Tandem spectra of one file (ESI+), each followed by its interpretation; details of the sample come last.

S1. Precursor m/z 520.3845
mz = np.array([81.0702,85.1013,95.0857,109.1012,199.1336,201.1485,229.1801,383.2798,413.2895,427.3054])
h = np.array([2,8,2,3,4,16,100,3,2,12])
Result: C27H54NO8+; most likely C27H50O8 as [M+NH4]+. No structure assigned. Confidence 0.85. tR 11.2 min.
Annotated peaks: 85.1013 C6H13+ | 201.1485 C11H21O3+ | 229.1801 C13H25O3+ | 427.3054 C24H43O6+ loss of C3H11NO2

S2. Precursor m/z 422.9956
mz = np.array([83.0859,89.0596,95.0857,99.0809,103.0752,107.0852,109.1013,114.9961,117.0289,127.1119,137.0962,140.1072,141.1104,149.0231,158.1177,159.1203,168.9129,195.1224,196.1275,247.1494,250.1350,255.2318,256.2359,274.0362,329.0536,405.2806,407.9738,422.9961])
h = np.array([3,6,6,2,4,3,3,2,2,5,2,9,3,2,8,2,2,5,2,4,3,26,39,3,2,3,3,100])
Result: By mass alone: 158.1177 C8H16NO2+, 149.0231 C8H5O3+, 140.1072 C8H14NO+, 137.0962 C9H13O+, 127.1119 C8H15O+, 109.1013 C8H13+, 107.0852 C8H11+, 103.0752 C5H11O2+, 99.0809 C6H11O+, 95.0857 C7H11+, 89.0596 C4H9O2+, 83.0859 C6H11+. tR 11.1 min.

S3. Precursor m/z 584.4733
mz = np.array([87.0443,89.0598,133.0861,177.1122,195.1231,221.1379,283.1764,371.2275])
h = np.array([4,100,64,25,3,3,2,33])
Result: [M+NH4]+ of C30H62O9; a weak lead is CCCCCCCCCCCCCCOCCOCCOCCOCCOCCOCCOCCOCCO or something close to it. Class: Organooxygen compounds. Confidence 0.60. tR 11.3 min.
Chance of each structure for C30H62O9 [M+NH4]+: CCCCCCCCCCCCCCOCCOCCOCCOCCOCCOCCOCCOCCO (0.60) | not listed (0.40)
Annotated peaks: 89.0598 C4H9O2+ | 133.0861 C6H13O3+ | 177.1122 C8H17O4+ | 371.2275 C16H35O9+

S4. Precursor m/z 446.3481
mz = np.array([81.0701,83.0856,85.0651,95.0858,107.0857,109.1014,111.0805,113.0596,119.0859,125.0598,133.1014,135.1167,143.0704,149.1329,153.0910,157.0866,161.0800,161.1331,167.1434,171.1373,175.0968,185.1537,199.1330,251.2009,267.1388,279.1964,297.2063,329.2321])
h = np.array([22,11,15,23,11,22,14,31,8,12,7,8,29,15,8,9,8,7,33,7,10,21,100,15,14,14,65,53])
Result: C24H48NO6+; most likely C24H44O6 as [M+NH4]+. No structure assigned. Confidence 0.80. tR 11.2 min.
Annotated peaks: 81.0701 C6H9+ | 83.0856 C6H11+ | 85.0651 C5H9O+ | 95.0858 C7H11+ | 107.0857 C8H11+ | 109.1014 C8H13+ | 111.0805 C7H11O+ | 113.0596 C6H9O2+ | 119.0859 C9H11+ | 125.0598 C7H9O2+ | 133.1014 C10H13+ | 135.1167 C10H15+ | 143.0704 C7H11O3+ | 149.1329 C11H17+ | 153.0910 C9H13O2+ | 157.0866 C8H13O3+ | 161.1331 C12H17+ | 167.1434 C11H19O+ | 171.1373 C10H19O2+ | 175.0968 C8H15O4+ | 185.1537 C11H21O2+ | 199.1330 C11H19O3+ | 329.2321 C18H33O5+ loss of C6H15NO

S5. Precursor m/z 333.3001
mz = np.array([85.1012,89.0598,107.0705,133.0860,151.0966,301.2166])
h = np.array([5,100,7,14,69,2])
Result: [M+H]+ of C19H40O4; a weak lead is 2-[2-(2-tridecoxyethoxy)ethoxy]ethanol, CCCCCCCCCCCCCOCCOCCOCCO or something close to it. Class: Organooxygen compounds. Confidence 0.61. tR 11.2 min.
Chance of each structure for C19H40O4 [M+H]+: 2-[2-(2-tridecoxyethoxy)ethoxy]ethanol, CCCCCCCCCCCCCOCCOCCOCCO (0.61) | 2-[2-[2-(11-methyldodecoxy)ethoxy]ethoxy]ethanol, CC(C)CCCCCCCCCCOCCOCCOCCO (0.04) | not listed (0.35)
Annotated peaks: 85.1012 C6H13+ | 107.0705 C4H11O3+ | 151.0966 C6H15O4+ loss of C13H26

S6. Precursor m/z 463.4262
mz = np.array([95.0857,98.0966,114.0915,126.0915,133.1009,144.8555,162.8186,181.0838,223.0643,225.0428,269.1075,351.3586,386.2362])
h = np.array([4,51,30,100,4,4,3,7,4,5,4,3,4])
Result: Formula candidates: C29H55N2O2+ 0.87. Top candidate: [M+H]+ of C29H54N2O2. Assuming C29H55N2O2+: assigned ions: 126.0915 C7H12NO+, 114.0915 C6H12NO+, 98.0966 C6H12N+. tR 11.1 min.

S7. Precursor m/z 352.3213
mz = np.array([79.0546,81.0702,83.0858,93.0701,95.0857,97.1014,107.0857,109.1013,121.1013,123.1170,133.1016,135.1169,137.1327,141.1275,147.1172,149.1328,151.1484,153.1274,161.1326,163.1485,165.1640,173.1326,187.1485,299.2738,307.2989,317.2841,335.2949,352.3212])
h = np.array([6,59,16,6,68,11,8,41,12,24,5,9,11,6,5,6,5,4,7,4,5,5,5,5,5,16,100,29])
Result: A weak lead: FA 22:3, C22H38O2, [M+NH4]+. Confidence 0.55. tR 11.1 min.
Annotated peaks: 79.0546 C6H7+ | 81.0702 C6H9+ | 83.0858 C6H11+ | 93.0701 C7H9+ | 95.0857 C7H11+ | 97.1014 C7H13+ | 107.0857 C8H11+ | 109.1013 C8H13+ | 121.1013 C9H13+ | 123.1170 C9H15+ | 133.1016 C10H13+ | 135.1169 C10H15+ | 137.1327 C10H17+ | 141.1275 C9H17O+ | 147.1172 C11H15+ | 149.1328 C11H17+ | 151.1484 C11H19+ | 153.1274 C10H17O+ loss of C12H25NO | 161.1326 C12H17+ loss of C10H25NO2 | 163.1485 C12H19+ loss of C10H23NO2 | 165.1640 C12H21+ loss of C10H21NO2 | 173.1326 C13H17+ loss of C9H25NO2 | 187.1485 C14H19+ loss of C8H23NO2 | 299.2738 C22H35+ loss of 2 H2O + NH3 | 307.2989 C21H39O+ loss of CH3NO | 317.2841 C22H37O+ loss of H2O + NH3 | 335.2949 C22H39O2+ loss of NH3 | 352.3212 precursor

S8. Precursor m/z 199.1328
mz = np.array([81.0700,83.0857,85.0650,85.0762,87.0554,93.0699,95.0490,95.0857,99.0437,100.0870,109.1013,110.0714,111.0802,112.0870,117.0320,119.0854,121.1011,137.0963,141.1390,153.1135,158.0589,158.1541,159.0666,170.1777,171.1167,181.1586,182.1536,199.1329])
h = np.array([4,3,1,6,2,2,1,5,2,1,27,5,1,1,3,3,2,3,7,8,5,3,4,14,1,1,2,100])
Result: Best ion formula, uncertain: C11H19O3+. tR 11.3 min.

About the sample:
Source given for the study: environmental samples
MS platform: Q Exactive
Setting: coral reef
Material: reef water dissolved organic matter
Data set: Moorea2021 Diel PearlJam Recharge
MassIVE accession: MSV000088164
